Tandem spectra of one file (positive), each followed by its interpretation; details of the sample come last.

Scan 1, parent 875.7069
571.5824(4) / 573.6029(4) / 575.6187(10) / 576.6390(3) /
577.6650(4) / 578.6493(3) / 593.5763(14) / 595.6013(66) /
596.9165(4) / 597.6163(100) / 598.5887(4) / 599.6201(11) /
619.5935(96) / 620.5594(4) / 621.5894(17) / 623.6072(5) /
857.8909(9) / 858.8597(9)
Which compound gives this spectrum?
Likely formula C55H96O6 ([M+Na]+, ion C55H96NaO6+). A better scan would help confirm this. Elutes at 26.8 min.
Peaks: 597.6163 C39H81O3+; 595.6013 C39H79O3+; 577.6650 C41H85+

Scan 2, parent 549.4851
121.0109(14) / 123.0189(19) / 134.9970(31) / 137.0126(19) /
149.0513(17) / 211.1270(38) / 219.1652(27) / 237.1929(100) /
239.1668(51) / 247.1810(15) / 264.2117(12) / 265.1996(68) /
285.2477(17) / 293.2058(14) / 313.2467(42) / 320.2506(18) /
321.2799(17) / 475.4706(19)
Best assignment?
Ion formula C35H65O4+; adduct and structure open. A better scan would help confirm this. Elutes at 27.1 min.

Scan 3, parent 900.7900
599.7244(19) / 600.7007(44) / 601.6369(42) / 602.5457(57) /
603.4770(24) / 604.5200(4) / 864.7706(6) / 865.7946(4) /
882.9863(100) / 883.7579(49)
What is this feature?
Ion formula C57H104NO6+; adduct and structure open. The selected precursor is its M+2 isotope peak. Elutes at 27.1 min.

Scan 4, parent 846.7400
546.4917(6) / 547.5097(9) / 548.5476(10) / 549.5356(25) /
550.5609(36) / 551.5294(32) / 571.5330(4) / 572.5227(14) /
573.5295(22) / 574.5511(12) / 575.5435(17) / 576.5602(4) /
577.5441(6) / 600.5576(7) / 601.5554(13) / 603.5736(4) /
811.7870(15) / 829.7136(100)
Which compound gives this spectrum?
Ion formula probably C53H98NO6+. The selected precursor is its M+2 isotope peak. Elutes at 26.7 min.

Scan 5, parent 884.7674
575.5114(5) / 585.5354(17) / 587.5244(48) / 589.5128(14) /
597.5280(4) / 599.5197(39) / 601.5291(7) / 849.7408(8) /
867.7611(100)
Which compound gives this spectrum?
Ion formula C56H102NO6+; adduct and structure open. A better scan would help confirm this. Elutes at 26.9 min.

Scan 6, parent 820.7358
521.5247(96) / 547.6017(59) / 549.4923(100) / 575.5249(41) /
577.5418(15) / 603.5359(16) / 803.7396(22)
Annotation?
Ion formula C51H98NO6+; adduct and structure open. Elutes at 27.0 min.

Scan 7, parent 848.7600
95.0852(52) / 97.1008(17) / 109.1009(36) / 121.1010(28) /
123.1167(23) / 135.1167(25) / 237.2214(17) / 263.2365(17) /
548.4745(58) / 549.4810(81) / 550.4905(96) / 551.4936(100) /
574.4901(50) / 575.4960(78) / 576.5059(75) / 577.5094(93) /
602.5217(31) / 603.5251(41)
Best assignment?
Ion formula probably C53H100NO6+. The selected precursor is its M+2 isotope peak. Elutes at 27.0 min.

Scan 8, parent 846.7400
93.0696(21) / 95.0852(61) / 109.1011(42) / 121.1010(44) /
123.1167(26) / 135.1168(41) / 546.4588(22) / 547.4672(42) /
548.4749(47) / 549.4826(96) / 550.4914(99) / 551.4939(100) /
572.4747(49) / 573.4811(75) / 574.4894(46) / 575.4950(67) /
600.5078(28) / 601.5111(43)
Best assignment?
Ion formula probably C53H98NO6+. The selected precursor is its M+2 isotope peak. Elutes at 26.7 min.

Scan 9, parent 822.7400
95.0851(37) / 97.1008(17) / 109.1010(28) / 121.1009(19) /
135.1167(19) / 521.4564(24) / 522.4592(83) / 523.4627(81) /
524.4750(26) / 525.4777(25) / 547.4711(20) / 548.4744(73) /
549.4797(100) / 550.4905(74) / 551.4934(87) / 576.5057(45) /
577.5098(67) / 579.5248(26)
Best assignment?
Small ions: 135.1167 C10H15+, 121.1009 C9H13+, 109.1010 C8H13+, 97.1008 C7H13+, 95.0851 C7H11+. Elutes at 27.0 min.

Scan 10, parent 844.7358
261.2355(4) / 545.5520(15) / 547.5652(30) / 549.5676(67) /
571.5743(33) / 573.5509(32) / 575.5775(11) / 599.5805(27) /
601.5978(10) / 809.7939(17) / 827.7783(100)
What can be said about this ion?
Ion formula probably C53H98NO6+. Elutes at 26.7 min.

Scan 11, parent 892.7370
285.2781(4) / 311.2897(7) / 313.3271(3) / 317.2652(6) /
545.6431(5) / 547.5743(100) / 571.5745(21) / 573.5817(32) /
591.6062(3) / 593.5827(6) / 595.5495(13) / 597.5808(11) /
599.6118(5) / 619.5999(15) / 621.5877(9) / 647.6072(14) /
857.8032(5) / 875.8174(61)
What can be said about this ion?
Ion formula C57H98NO6+; adduct and structure open. A better scan would help confirm this. Elutes at 26.2 min.

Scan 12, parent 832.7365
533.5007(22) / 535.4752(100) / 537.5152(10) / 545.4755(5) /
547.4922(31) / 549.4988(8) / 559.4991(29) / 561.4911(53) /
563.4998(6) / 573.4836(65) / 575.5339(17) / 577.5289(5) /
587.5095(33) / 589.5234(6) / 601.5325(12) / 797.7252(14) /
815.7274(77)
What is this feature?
Ion formula C52H98NO6+; adduct and structure open. A better scan would help confirm this. Elutes at 26.8 min.

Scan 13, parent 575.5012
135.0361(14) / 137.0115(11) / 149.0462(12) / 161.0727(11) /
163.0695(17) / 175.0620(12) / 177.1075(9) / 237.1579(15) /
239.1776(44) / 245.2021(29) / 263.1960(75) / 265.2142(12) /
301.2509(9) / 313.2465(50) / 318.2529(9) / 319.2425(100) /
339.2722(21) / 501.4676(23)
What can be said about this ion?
Ion formula probably C37H67O4+. A better scan would help confirm this. Much of the strong signal is not assigned to this ion. Elutes at 27.2 min.

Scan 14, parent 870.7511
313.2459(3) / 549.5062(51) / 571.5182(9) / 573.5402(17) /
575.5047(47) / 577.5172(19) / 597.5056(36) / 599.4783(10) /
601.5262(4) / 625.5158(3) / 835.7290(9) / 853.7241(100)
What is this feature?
Ion formula probably C55H100NO6+. Elutes at 26.9 min.

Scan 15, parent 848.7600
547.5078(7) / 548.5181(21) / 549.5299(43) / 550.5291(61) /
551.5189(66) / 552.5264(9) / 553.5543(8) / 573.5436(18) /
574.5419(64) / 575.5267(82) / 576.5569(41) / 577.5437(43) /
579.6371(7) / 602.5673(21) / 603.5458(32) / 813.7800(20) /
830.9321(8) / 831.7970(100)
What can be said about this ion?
Ion formula probably C53H100NO6+. The selected precursor is its M+2 isotope peak. Elutes at 27.2 min.

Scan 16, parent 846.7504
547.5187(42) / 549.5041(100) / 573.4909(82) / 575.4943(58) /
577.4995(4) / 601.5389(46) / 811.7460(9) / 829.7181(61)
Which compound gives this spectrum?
Ion formula probably C53H100NO6+. Elutes at 27.1 min.

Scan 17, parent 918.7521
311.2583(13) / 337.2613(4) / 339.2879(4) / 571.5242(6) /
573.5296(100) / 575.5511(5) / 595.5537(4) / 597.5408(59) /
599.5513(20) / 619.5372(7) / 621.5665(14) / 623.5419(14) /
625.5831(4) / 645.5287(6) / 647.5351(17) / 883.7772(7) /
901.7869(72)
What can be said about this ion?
Ion formula probably C59H100NO6+. Elutes at 26.3 min.

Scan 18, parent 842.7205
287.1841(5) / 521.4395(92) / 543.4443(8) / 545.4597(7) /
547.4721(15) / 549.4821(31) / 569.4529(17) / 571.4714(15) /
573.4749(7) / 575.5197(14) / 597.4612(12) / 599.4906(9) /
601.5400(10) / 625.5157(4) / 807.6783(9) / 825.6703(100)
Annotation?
Ion formula probably C53H96NO6+. Elutes at 26.4 min.

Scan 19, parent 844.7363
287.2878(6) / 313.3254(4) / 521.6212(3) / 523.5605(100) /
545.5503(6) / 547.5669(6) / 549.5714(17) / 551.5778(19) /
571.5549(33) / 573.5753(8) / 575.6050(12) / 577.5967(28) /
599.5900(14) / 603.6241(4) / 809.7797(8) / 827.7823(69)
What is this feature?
Ion formula C53H98NO6+; adduct and structure open. A better scan would help confirm this. Much of the strong signal is not assigned to this ion. Elutes at 26.9 min.

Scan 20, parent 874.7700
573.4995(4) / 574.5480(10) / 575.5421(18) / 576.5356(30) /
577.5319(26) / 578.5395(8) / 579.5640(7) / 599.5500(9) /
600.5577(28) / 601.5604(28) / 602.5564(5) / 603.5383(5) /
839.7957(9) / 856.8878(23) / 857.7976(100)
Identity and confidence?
Ion formula probably C55H102NO6+. The selected precursor is its M+2 isotope peak. Elutes at 27.2 min.

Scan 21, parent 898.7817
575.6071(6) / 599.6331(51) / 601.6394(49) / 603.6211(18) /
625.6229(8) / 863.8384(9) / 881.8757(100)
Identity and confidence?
Ion formula probably C57H104NO6+. Elutes at 27.2 min.

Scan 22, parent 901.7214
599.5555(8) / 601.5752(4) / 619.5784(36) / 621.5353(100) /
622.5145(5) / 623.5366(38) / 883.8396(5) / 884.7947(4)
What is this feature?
Likely formula C57H98O6 ([M+Na]+, ion C57H98NaO6+). Likely class: Glycerolipids. A better scan would help confirm this. Elutes at 26.8 min.
Peaks: 623.5366 C40H72NaO3+; 601.5752 C37H77O5+; 599.5555 C44H71+

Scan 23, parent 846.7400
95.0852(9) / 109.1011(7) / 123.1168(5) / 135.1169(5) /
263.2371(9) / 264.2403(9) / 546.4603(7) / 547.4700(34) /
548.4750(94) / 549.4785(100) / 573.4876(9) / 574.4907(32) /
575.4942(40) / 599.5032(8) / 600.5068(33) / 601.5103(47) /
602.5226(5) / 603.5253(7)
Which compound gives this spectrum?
Ion formula C53H98NO6+; adduct and structure open. The selected precursor is its M+2 isotope peak. Elutes at 26.6 min.

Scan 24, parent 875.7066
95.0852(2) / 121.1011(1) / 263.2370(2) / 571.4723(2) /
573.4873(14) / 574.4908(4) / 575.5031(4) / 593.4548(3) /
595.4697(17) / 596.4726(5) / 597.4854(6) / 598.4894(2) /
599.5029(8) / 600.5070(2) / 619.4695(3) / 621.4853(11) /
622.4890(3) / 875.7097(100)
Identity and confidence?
Ion formula probably C55H96NaO6+. Elutes at 26.7 min.
Peaks: 875.7097 C55H96NaO6+ (precursor); 619.4695 C39H64NaO4+; 599.5029 C39H67O4+; 575.5031 C37H67O4+; 573.4873 C37H65O4+; 571.4723 C37H63O4+; 263.2370 C18H31O+; 121.1011 C9H13+; 95.0852 C7H11+

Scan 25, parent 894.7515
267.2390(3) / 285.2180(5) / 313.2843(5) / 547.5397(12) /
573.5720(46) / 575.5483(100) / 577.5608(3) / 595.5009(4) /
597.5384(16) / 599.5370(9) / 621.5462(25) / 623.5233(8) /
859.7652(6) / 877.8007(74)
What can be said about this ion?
Ion formula probably C57H100NO6+. Elutes at 26.6 min.

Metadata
Acquired on: LTQ Velos ETD
Run type: pooled QC
Method: LC-MS/MS lipidomics positive mode
Title: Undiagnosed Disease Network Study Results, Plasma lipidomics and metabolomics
